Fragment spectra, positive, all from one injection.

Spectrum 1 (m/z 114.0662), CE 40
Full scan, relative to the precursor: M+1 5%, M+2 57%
1. 62.084 ... 96
2. 72.044 ... 97 = C3H6NO+
3. 86.071 ... 1680 = C3H8N3+
4. 114.066 ... 10000 = C4H8N3O+ precursor
-> Likely formula C4H7N3O ([M+H]+, ion C4H8N3O+). It comes off at 4.1 min.
Possible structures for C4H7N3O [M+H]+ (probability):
- Creatinine, CN1CC(=O)NC1=N (0.30)
- none of these (0.70)

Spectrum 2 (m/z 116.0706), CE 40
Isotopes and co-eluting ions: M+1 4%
1. 70.065 ... 10000 = C4H8N+
2. 116.071 ... 2939 = C5H10NO2+ precursor
-> Tentatively Proline, O=C(O)C1CCCN1 (C5H9NO2, [M+H]+). It comes off at 4.2 min.
Possible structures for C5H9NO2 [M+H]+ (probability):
- Proline, O=C(O)C1CCCN1 (0.61)
- none of these (0.39)

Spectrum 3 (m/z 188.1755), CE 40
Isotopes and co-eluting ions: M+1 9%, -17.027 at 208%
1. 72.081 ... 10000 = C4H10N+
2. 100.076 ... 8965 = C5H10NO+
3. 102.008 ... 606
4. 117.102 ... 795 = C5H13N2O+
5. 171.149 ... 1451 = C9H19N2O+
6. 179.927 ... 778
-> Likely N8-Acetylspermidine, CC(=O)NCCCCNCCCN or a close isomer (C9H21N3O, [M+H]+). It comes off at 4.2 min.
Possible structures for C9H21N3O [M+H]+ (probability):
- N1-Acetylspermidine, CC(=O)NCCCNCCCCN (0.30)
- N8-Acetylspermidine, CC(=O)NCCCCNCCCN (0.06)
- none of these (0.64)

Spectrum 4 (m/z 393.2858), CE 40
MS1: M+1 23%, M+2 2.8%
1. 57.070 ... 543 = C4H9+
2. 209.128 ... 501 = C11H17N2O2+
3. 275.176 ... 224
4. 292.202 ... 632 = C16H26N3O2+
5. 293.186 ... 985 = C16H25N2O3+
6. 302.186 ... 1866
7. 358.247 ... 256
8. 376.259 ... 10000 = C21H34N3O3+
-> Tentatively CC(C)(C)C(=O)Nc1cc(NC(=O)C(C)(C)C)cc(NC(=O)C(C)(C)C)c1 (C21H33N3O3, [M+NH4]+). It comes off at 4.2 min.
Possible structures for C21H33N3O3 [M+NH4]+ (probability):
- CC(C)(C)C(=O)Nc1cc(NC(=O)C(C)(C)C)cc(NC(=O)C(C)(C)C)c1 (0.65)
- N-[3,5-bis(2-methylbutanoylamino)phenyl]-2-methylbutanamide, CCC(C)C(=O)Nc1cc(NC(=O)C(C)CC)cc(NC(=O)C(C)CC)c1 (0.05)
- none of these (0.30)

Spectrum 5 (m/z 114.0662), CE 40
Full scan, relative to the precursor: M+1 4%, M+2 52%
1. 68.013 ... 97 = C3H2NO+
2. 69.070 ... 79
3. 69.949 ... 75
4. 86.071 ... 1569 = C3H8N3+
5. 114.066 ... 10000 = C4H8N3O+ precursor
-> Likely formula C4H7N3O ([M+H]+, ion C4H8N3O+). It comes off at 4.3 min.
Possible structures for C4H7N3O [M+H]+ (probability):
- Creatinine, CN1CC(=O)NC1=N (0.11)
- none of these (0.89)

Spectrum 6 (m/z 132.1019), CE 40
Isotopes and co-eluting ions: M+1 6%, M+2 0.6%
1. 69.070 ... 692 = C5H9+
2. 86.096 ... 10000 = C5H12N+
3. 132.102 ... 230 = C6H14NO2+ precursor
-> Likely formula C6H13NO2 ([M+H]+, ion C6H14NO2+). Class: Carboxylic acids and derivatives. It comes off at 4.3 min.
Possible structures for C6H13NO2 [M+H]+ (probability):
- Leucine, CC(C)CC(N)C(=O)O (0.36)
- Isoleucine, CCC(C)C(N)C(=O)O (0.08)
- none of these (0.56)

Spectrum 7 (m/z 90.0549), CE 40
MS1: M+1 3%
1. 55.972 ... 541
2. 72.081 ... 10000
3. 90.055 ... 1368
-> Composition C3H8NO2+; not identified further. A better scan would help confirm this. Some main peaks are unassigned, so the spectrum may be mixed. It comes off at 4.3 min.

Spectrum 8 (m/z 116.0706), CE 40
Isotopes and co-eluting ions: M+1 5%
1. 70.065 ... 10000 = C4H8N+
2. 116.071 ... 3042 = C5H10NO2+ precursor
-> Tentatively Proline, O=C(O)C1CCCN1 (C5H9NO2, [M+H]+). It comes off at 4.4 min.
Possible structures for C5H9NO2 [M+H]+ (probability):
- Proline, O=C(O)C1CCCN1 (0.61)
- none of these (0.39)

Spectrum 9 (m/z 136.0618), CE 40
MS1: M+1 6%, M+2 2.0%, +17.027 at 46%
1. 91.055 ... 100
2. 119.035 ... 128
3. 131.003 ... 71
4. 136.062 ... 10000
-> Composition C5H6N5+; not identified further. It comes off at 4.4 min.

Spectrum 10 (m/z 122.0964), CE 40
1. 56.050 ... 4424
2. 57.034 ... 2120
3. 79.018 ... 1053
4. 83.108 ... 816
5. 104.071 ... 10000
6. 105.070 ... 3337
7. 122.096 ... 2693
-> Composition C8H12N+; not identified further. The spectrum may be mixed. It comes off at 4.4 min.

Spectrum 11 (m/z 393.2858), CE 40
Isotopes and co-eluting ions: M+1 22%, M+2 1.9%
1. 57.070 ... 563 = C4H9+
2. 209.128 ... 584 = C11H17N2O2+
3. 292.202 ... 693 = C16H26N3O2+
4. 293.186 ... 1035 = C16H25N2O3+
5. 302.186 ... 1877
6. 358.249 ... 288
7. 376.259 ... 10000 = C21H34N3O3+
-> Tentatively CC(C)(C)C(=O)Nc1cc(NC(=O)C(C)(C)C)cc(NC(=O)C(C)(C)C)c1 (C21H33N3O3, [M+NH4]+). Class: Benzene and substituted derivatives. It comes off at 4.4 min.
Possible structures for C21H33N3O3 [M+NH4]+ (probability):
- CC(C)(C)C(=O)Nc1cc(NC(=O)C(C)(C)C)cc(NC(=O)C(C)(C)C)c1 (0.65)
- N-[3,5-bis(2-methylbutanoylamino)phenyl]-2-methylbutanamide, CCC(C)C(=O)Nc1cc(NC(=O)C(C)CC)cc(NC(=O)C(C)CC)c1 (0.05)
- none of these (0.30)

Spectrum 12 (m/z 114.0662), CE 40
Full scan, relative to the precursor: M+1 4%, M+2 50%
1. 72.044 ... 145 = C3H6NO+
2. 86.071 ... 1278 = C3H8N3+
3. 96.976 ... 110
4. 114.066 ... 10000 = C4H8N3O+ precursor
-> Likely formula C4H7N3O ([M+H]+, ion C4H8N3O+). It comes off at 4.5 min.
Possible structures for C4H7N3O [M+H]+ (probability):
- Creatinine, CN1CC(=O)NC1=N (0.30)
- none of these (0.70)

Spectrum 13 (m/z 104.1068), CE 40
1. 57.965 ... 242
2. 58.065 ... 3806 = C3H8N+
3. 60.081 ... 1709 = C3H10N+
4. 69.033 ... 448
5. 69.051 ... 237
6. 86.060 ... 510
7. 87.044 ... 1812
8. 104.107 ... 10000 = C5H14NO+ precursor
-> Tentatively Choline, C[N+](C)(C)CCO (C5H14NO, [M]+). Class: Organonitrogen compounds. The spectrum may be mixed. It comes off at 4.5 min.
Possible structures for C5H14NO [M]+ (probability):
- Choline, C[N+](C)(C)CCO (0.59)
- none of these (0.41)

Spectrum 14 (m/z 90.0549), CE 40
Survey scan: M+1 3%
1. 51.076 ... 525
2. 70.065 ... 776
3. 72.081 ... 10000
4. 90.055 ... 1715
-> Composition C3H8NO2+; not identified further. Some main peaks are unassigned, so the spectrum may be mixed. It comes off at 4.5 min.

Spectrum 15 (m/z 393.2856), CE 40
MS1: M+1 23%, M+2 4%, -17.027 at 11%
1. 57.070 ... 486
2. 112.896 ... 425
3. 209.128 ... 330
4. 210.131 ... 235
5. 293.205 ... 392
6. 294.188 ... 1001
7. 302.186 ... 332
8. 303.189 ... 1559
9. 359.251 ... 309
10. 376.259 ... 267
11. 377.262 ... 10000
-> Likely formula C21H33N3O3 ([M+NH4]+, ion C21H37N4O3+). Some main peaks are unassigned, so the spectrum may be mixed. It comes off at 4.6 min.

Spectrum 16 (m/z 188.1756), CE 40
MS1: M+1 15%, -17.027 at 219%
1. 72.081 ... 10000 = C4H10N+
2. 77.900 ... 568
3. 98.861 ... 630
4. 100.075 ... 8379 = C5H10NO+
5. 114.893 ... 1614
6. 130.952 ... 732
7. 171.149 ... 1094 = C9H19N2O+
-> Tentatively N8-Acetylspermidine, CC(=O)NCCCCNCCCN or a related isomer (C9H21N3O, [M+H]+). It comes off at 4.6 min.
Possible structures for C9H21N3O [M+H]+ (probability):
- N1-Acetylspermidine, CC(=O)NCCCNCCCCN (0.30)
- N8-Acetylspermidine, CC(=O)NCCCCNCCCN (0.06)
- none of these (0.64)

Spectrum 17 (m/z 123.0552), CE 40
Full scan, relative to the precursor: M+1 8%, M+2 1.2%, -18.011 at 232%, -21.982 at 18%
1. 80.049 ... 1011 = C5H6N+
2. 96.044 ... 240 = C5H6NO+
3. 123.055 ... 10000 = C6H7N2O+ precursor
-> Tentatively Nicotinamide, NC(=O)c1cccnc1 or a related isomer (C6H6N2O, [M+H]+). Class: Pyridines and derivatives. It comes off at 4.7 min.
Possible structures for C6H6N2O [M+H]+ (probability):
- Nicotinamide, NC(=O)c1cccnc1 (0.44)
- Isonicotinamide, NC(=O)c1ccncc1 (0.08)
- none of these (0.48)

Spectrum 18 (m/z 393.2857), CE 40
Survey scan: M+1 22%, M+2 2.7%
1. 57.070 ... 637 = C4H9+
2. 209.128 ... 482 = C11H17N2O2+
3. 292.202 ... 704 = C16H26N3O2+
4. 293.186 ... 1097 = C16H25N2O3+
5. 302.186 ... 1902
6. 358.248 ... 280
7. 376.259 ... 10000 = C21H34N3O3+
-> Tentatively CC(C)(C)C(=O)Nc1cc(NC(=O)C(C)(C)C)cc(NC(=O)C(C)(C)C)c1 (C21H33N3O3, [M+NH4]+). It comes off at 4.7 min.
Possible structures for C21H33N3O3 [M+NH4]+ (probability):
- CC(C)(C)C(=O)Nc1cc(NC(=O)C(C)(C)C)cc(NC(=O)C(C)(C)C)c1 (0.65)
- N-[3,5-bis(2-methylbutanoylamino)phenyl]-2-methylbutanamide, CCC(C)C(=O)Nc1cc(NC(=O)C(C)CC)cc(NC(=O)C(C)CC)c1 (0.05)
- none of these (0.30)

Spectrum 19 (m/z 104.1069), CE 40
1. 58.065 ... 3113 = C3H8N+
2. 60.081 ... 1392 = C3H10N+
3. 69.033 ... 216
4. 69.988 ... 215
5. 86.060 ... 508
6. 87.044 ... 1375
7. 90.980 ... 213
8. 104.107 ... 10000 = C5H14NO+ precursor
-> Tentatively Choline, C[N+](C)(C)CCO (C5H14NO, [M]+). Class: Organonitrogen compounds. The spectrum may be mixed. It comes off at 4.7 min.
Possible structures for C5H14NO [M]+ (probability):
- Choline, C[N+](C)(C)CCO (0.59)
- none of these (0.41)

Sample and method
Species: Homo sapiens
Mass spectrometer: Thermo Q Exactive Plus Orbitrap
Preparation in this study: CD163 magnetic bead isolation of myeloid cells, dried, reconstituted in 50% acetonitrile; HILIC XBridge Amide column, Q Exactive Plus, positive/negative polarity switching, m/z 70-850.
Sample: clinical group: glioblastoma; material: peripheral blood myeloid cells; chromatography: HILIC; Water''s Xbridge amide (100 x 3mm, 3.5 um); treatment: PBMC
Project: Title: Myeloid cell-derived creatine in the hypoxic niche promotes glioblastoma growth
